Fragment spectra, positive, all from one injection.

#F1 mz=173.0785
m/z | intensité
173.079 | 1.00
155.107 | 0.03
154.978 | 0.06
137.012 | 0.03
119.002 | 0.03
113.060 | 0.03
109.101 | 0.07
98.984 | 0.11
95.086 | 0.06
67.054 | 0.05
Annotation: Ion formula probably C6H14NaO4+. RT 6.1 min.

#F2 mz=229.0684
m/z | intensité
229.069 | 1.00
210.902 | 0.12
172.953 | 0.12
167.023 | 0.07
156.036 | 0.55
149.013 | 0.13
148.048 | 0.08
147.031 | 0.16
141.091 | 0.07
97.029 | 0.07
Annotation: Ion formula probably C8H14NaO6+. A better scan would help confirm this. RT 6.1 min.

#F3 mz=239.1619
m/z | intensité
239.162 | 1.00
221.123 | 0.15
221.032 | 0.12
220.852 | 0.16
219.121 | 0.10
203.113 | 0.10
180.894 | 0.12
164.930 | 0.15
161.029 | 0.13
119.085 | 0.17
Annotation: Ion formula probably C12H24NaO3+. Another ion of the same compound would help confirm this. RT 6.1 min.

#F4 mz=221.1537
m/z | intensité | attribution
221.153 | 1.00 | C14H21O2+ (precursor)
203.113 | 0.81 | 
193.159 | 0.89 | C13H21O+ loss of CO
175.148 | 0.52 | C13H19+ loss of CH2O2
165.091 | 0.41 | C10H13O2+ loss of C4H8
161.096 | 0.73 | C11H13O+ loss of C3H8O
159.065 | 0.58 | 
148.047 | 0.72 | 
137.096 | 0.49 | C9H13O+ loss of C5H8O
111.081 | 0.45 | C7H11O+ loss of C7H10O
Annotation: C14H21O2+; most likely C14H20O2 as [M+H]+. No structure assigned. (p = 0.90). RT 6.1 min.

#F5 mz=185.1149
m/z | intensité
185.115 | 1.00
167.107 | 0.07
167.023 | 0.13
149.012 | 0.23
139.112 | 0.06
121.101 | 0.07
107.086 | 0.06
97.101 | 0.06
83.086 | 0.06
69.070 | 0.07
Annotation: Ion formula C8H18NaO3+; adduct and structure open. RT 6.1 min.

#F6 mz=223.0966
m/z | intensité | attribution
223.095 | 0.07 | C12H15O4+ (precursor)
204.875 | 0.08 | 
177.055 | 0.37 | C10H9O3+ loss of C2H6O
164.921 | 0.66 | 
161.045 | 0.05 | 
149.023 | 1.00 | C8H5O3+ loss of C4H10O
103.039 | 0.05 | C4H7O3+ loss of C8H8O
101.060 | 0.04 | C5H9O2+ loss of C7H6O2
Annotation: [M+H]+ of C12H14O4, probably Diethyl phthalate, CCOC(=O)c1ccccc1C(=O)OCC. (p = 0.77). RT 6.1 min.
Possible structures for C12H14O4 [M+H]+ (probability): Diethyl phthalate, CCOC(=O)c1ccccc1C(=O)OCC, p=77%; something else, p=23%

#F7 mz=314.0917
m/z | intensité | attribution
314.090 | 0.15 | C11H16N5O4S+ (precursor)
296.091 | 0.26 | 
278.079 | 0.08 | 
218.058 | 0.08 | 
202.063 | 0.07 | 
176.047 | 0.04 | 
164.056 | 0.05 | C6H6N5O+ loss of C5H10O3S
143.017 | 0.04 | C6H7O2S+ loss of C5H9N5O2
136.062 | 1.00 | C5H6N5+ loss of C6H10O4S
97.029 | 0.23 | C5H5O2+
Annotation: Ion formula probably C11H16N5O4S+. A better scan would help confirm this. (p = 0.71). RT 6.1 min.
Possible structures for C11H15N5O4S [M+H]+ (probability): Nc1ncnc2c1ncn2C1OC(COCS)C(O)C1O, p=26%; 5'-Deoxy-5'-(methylsulfinyl)adenosine, C[S+]([O-])CC1OC(n2cnc3c(N)ncnc32)C(O)C1O, p=5%; something else, p=69%

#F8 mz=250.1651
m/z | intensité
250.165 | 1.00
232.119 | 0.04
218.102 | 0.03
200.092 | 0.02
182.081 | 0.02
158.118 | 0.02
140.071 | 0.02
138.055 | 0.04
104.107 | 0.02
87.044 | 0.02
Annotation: Losses from the precursor: C6H10O4 to 104.107. Low-mass fragments fit 158.118 C8H16NO2+, 104.107 C5H14NO+, 87.044 C4H7O2+. Commonly read as 104.107 (choline), though other structures fit. RT 6.1 min.

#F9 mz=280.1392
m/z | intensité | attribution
280.139 | 1.00 | C11H22NO7+ (precursor)
262.129 | 0.56 | C11H20NO6+ loss of H2O
248.113 | 0.12 | C10H18NO6+ loss of CH4O
244.118 | 0.12 | C11H18NO5+ loss of 2 H2O
230.102 | 0.10 | C10H16NO5+ loss of CH6O2
212.092 | 0.12 | C10H14NO4+ loss of CH8O3
155.147 | 0.08 | 
150.027 | 0.58 | 
149.024 | 0.61 | C8H5O3+ loss of C3H17NO4
74.060 | 0.08 | C3H8NO+
Annotation: Ion formula probably C11H22NO7+. (p = 0.72). RT 6.1 min.

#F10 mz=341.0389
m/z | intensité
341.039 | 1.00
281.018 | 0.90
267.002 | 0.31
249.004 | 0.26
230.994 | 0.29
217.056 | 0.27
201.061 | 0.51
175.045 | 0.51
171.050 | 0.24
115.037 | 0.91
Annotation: Losses from the precursor: C2H4O2 to 281.018. RT 6.2 min.

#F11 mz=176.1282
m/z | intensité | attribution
176.128 | 1.00 | C8H18NO3+ (precursor)
159.066 | 0.18 | 
158.081 | 0.18 | 
144.102 | 0.12 | C7H14NO2+ loss of CH4O
144.066 | 0.64 | 
130.086 | 0.10 | C6H12NO2+ loss of C2H6O
117.055 | 0.46 | C5H9O3+ loss of C3H9N
116.071 | 0.78 | C5H10NO2+ loss of C3H8O
102.055 | 0.14 | C4H8NO2+ loss of C4H10O
84.045 | 0.61 | C4H6NO+ loss of C4H12O2
Annotation: C8H18NO3+; most likely C8H17NO3 as [M+H]+. No structure assigned. (p = 0.87). RT 6.2 min.

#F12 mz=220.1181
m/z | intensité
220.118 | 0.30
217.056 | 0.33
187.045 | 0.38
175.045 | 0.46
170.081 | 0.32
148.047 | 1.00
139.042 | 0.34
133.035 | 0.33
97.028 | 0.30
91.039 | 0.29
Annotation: Ion formula probably C9H18NO5+. RT 6.2 min.

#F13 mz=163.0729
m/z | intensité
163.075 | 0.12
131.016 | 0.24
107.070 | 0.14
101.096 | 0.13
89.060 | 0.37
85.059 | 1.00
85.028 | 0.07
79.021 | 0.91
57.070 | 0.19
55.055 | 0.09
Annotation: C10H11O2+; most likely C10H10O2 as [M+H]+. No structure assigned. Some main peaks are unassigned, so the spectrum may be mixed. RT 6.2 min.

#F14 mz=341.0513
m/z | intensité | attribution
341.053 | 0.35 | C9H18NaO10S+ (precursor)
281.018 | 0.83 | 
267.002 | 0.22 | 
249.004 | 0.26 | C6H10NaO7S+ loss of C3H8O3
230.993 | 0.35 | 
217.056 | 0.25 | C5H13O9+ loss of C4H5NaOS
201.061 | 0.45 | C5H13O8+ loss of C4H5NaO2S
175.045 | 0.39 | 
171.050 | 0.22 | C4H11O7+ loss of C5H7NaO3S
115.037 | 1.00 | C3H8NaO3+
Annotation: Ion formula probably C9H18NaO10S+. (p = 0.53). RT 6.2 min.

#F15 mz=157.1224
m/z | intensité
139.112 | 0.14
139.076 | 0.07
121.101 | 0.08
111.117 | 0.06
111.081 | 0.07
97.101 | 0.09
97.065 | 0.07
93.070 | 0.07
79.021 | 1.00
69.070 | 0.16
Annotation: C9H17O2+; most likely C9H16O2 as [M+H]+. No structure assigned. Some main peaks are unassigned, so the spectrum may be mixed. RT 6.2 min.

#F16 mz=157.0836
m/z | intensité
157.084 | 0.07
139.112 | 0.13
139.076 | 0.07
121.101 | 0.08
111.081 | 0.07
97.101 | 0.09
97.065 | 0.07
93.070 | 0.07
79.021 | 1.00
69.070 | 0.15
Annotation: C6H14NaO3+; most likely C6H14O3 as [M+Na]+. No structure assigned. Some main peaks are unassigned, so the spectrum may be mixed. RT 6.2 min.

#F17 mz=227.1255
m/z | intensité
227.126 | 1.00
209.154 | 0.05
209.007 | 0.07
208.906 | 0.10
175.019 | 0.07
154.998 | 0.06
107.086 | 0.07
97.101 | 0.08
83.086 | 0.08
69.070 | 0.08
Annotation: Ion formula C10H20NaO4+; adduct and structure open. Another ion of the same compound would help confirm this. RT 6.2 min.

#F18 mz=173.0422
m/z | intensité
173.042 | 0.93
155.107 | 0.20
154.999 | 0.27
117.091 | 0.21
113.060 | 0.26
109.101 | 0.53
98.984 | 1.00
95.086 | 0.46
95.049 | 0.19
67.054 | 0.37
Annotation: Unknown. RT 6.2 min.

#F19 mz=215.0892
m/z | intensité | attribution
215.089 | 1.00 | C8H16NaO5+ (precursor)
202.990 | 0.06 | 
176.974 | 0.13 | 
156.954 | 0.02 | 
127.112 | 0.24 | 
123.081 | 0.05 | C8H11O+ loss of H5NaO4
109.101 | 0.07 | 
101.060 | 0.02 | C5H9O2+ loss of C3H7NaO3
97.065 | 0.03 | C6H9O+ loss of C2H7NaO4
80.948 | 0.06 | 
Annotation: C8H16NaO5+; most likely C8H16O5 as [M+Na]+. No structure assigned. A better scan would help confirm this. (p = 0.79). RT 6.2 min.

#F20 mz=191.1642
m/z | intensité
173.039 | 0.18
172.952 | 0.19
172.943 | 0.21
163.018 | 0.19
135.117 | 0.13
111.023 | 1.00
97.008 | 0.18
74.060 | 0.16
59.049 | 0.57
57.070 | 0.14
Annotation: C10H23O3+; most likely C10H22O3 as [M+H]+. No structure assigned. RT 6.2 min.

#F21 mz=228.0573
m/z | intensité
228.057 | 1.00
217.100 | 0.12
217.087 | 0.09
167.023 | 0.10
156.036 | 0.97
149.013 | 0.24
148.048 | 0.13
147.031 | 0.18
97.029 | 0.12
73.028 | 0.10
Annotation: Low-mass fragments fit 73.028 C3H5O2+. RT 6.3 min.

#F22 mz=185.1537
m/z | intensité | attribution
185.154 | 0.46 | C11H21O2+ (precursor)
167.107 | 0.98 | 
149.133 | 0.76 | C11H17+ loss of 2 H2O
149.012 | 0.95 | 
139.112 | 0.74 | C9H15O+ loss of C2H6O
121.101 | 0.77 | C9H13+ loss of C2H8O2
107.086 | 0.91 | C8H11+ loss of C3H10O2
97.101 | 0.51 | C7H13+ loss of C4H8O2
83.086 | 0.78 | C6H11+ loss of C5H10O2
69.070 | 1.00 | C5H9+ loss of C6H12O2
Annotation: Tentatively delta-Undecalactone, CCCCCCC1CCCC(=O)O1 or a related isomer (C11H20O2, [M+H]+). (p = 0.59). RT 6.3 min.
Possible structures for C11H20O2 [M+H]+ (probability): delta-Undecalactone, CCCCCCC1CCCC(=O)O1, p=19%; CCCCCCC1(C)CCC(=O)O1, p=4%; something else, p=77%

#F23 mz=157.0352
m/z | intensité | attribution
139.112 | 0.17 | 
139.076 | 0.11 | 
121.101 | 0.11 | 
111.117 | 0.08 | 
111.081 | 0.09 | 
97.101 | 0.12 | 
97.065 | 0.10 | 
93.070 | 0.08 | 
79.021 | 1.00 | C2H7OS+ loss of C2H6OS
69.070 | 0.18 | 
Annotation: Ion formula probably C4H13O2S2+. (p = 0.80). RT 6.3 min.

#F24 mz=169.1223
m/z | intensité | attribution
169.122 | 0.23 | C10H17O2+ (precursor)
151.112 | 0.57 | C10H15O+ loss of H2O
123.117 | 0.49 | C9H15+ loss of CH2O2
109.101 | 0.35 | C8H13+ loss of C2H4O2
109.065 | 0.26 | C7H9O+ loss of C3H8O
107.086 | 0.97 | C8H11+ loss of C2H6O2
97.008 | 0.54 | 
95.086 | 0.23 | C7H11+ loss of C3H6O2
93.070 | 0.23 | C7H9+ loss of C3H8O2
85.059 | 1.00 | 
Annotation: C10H17O2+; most likely C10H16O2 as [M+H]+. No structure assigned. (p = 0.95). RT 6.3 min.

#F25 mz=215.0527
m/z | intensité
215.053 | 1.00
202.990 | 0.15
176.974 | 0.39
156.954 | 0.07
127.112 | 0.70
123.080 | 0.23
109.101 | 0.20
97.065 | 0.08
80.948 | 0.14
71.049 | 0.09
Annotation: C7H12NaO6+; most likely C7H12O6 as [M+Na]+. No structure assigned. RT 6.3 min.

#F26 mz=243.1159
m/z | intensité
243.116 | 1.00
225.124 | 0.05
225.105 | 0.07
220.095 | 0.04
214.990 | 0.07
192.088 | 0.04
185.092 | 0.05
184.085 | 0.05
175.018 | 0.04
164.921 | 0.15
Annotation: Losses from the precursor: H2O to 225.105. RT 6.3 min.

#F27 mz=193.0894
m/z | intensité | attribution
193.091 | 0.12 | C8H17O3S+ (precursor)
175.081 | 0.05 | 
175.019 | 0.08 | 
139.018 | 0.06 | 
131.070 | 1.00 | C6H11O3+ loss of C2H6S
103.039 | 0.13 | C4H7O3+ loss of C4H10S
79.021 | 0.06 | C2H7OS+ loss of C6H10O2
71.049 | 0.07 | C4H7O+ loss of C4H10O2S
59.049 | 0.06 | C3H7O+ loss of C5H10O2S
57.034 | 0.07 | C3H5O+ loss of C5H12O2S
Annotation: Ion formula probably C8H17O3S+. (p = 0.87). RT 6.3 min.

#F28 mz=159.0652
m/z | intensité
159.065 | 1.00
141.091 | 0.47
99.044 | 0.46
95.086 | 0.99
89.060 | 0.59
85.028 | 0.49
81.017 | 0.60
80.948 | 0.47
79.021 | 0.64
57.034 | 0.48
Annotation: C7H11O4+; most likely C7H10O4 as [M+H]+. No structure assigned. RT 6.3 min.

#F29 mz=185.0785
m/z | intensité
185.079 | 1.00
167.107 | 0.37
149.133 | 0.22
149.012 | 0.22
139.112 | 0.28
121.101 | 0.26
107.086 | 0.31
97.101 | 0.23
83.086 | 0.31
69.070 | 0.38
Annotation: Ion formula probably C7H14NaO4+. RT 6.3 min.

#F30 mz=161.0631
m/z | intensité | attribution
161.063 | 1.00 | C7H13O2S+ (precursor)
144.102 | 0.03 | 
133.065 | 0.06 | 
129.055 | 0.05 | 
101.060 | 0.08 | C5H9O2+ loss of C2H4S
99.044 | 0.53 | C5H7O2+ loss of C2H6S
87.044 | 0.05 | C4H7O2+ loss of C3H6S
84.081 | 0.03 | 
71.049 | 0.12 | C4H7O+ loss of C3H6OS
61.011 | 0.07 | C2H5S+ loss of C5H8O2
Annotation: Ion formula probably C7H13O2S+. The call may need more than this one scan. (p = 0.70). RT 6.3 min.

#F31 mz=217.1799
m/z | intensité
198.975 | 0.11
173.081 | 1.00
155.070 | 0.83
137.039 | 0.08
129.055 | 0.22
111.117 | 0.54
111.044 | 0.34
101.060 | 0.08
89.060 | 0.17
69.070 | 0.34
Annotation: C12H25O3+; most likely C12H24O3 as [M+H]+. No structure assigned. RT 6.3 min.

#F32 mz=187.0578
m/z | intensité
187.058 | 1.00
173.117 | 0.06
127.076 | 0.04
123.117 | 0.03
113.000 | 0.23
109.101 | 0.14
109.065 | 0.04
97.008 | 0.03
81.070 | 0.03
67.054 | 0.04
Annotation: Not annotated. RT 6.4 min.

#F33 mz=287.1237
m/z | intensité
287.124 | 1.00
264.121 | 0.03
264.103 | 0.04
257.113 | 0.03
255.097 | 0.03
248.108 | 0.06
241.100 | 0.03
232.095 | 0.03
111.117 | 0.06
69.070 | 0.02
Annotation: Losses from the precursor: CH2O to 257.113, CH4O to 255.097. Low-mass fragments fit 111.117 C8H15+, 69.070 C5H9+. RT 6.4 min.

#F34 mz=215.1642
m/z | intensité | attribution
202.990 | 0.11 | 
176.974 | 0.31 | 
139.018 | 0.07 | 
127.112 | 1.00 | C8H15O+ loss of C4H8O2
123.081 | 0.23 | 
121.065 | 0.07 | 
109.101 | 0.27 | C8H13+ loss of C4H10O3
97.065 | 0.07 | C6H9O+ loss of C6H14O2
95.086 | 0.08 | C7H11+ loss of C5H12O3
71.049 | 0.10 | C4H7O+ loss of C8H16O2
Annotation: C12H23O3+; most likely C12H22O3 as [M+H]+. No structure assigned. (p = 0.90). RT 6.4 min.

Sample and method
Source given for the study: environmental samples
Method: laboratory 24
Material: algae extract 45% in marine DOM
Extract: PPL solid-phase extraction
Title: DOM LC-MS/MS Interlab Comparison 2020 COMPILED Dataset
